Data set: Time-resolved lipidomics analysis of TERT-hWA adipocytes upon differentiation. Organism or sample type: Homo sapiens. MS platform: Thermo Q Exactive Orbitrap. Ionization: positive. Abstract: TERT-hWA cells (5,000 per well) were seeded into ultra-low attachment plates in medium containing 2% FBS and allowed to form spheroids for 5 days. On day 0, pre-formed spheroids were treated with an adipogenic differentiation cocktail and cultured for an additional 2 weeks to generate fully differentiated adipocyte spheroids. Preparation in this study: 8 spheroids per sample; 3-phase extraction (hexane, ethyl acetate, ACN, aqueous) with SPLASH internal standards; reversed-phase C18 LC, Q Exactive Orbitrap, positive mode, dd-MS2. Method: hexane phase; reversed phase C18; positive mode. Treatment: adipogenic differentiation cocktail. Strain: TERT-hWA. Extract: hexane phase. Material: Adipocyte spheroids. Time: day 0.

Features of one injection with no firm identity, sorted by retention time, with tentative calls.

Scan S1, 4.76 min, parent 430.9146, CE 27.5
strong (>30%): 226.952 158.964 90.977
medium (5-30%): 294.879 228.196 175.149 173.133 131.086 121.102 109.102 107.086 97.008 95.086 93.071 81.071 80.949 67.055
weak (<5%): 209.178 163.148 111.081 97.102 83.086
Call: Likely inorganic or metal-containing ion. The spectrum may be mixed.

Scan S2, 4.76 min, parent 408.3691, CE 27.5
strong (>30%): 251.047 250.178 195.123 [C8H19O5+] 133.086 94.027 89.060 81.019 [CH5O4+]
medium (5-30%): 390.245 266.173 206.152 178.121 164.921 164.105 151.097 [C6H15O4+] 150.089 149.024 136.074 113.009 108.042 90.977 66.093 66.091
Call: Likely formula C22H46O5 ([M+NH4]+, ion C22H50NO5+). A better scan would help confirm this. The spectrum may be mixed.
Chance of each structure for C22H46O5 [M+NH4]+: 2-[2-[2-(2-tetradecoxyethoxy)ethoxy]ethoxy]ethanol, CCCCCCCCCCCCCCOCCOCCOCCOCCO 0.29; other 0.71

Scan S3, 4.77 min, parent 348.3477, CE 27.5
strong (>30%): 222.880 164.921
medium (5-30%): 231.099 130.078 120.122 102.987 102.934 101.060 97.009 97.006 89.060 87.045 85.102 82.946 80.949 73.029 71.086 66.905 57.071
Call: Low-mass fragments fit 101.060 C5H9O2+, 87.045 C4H7O2+.
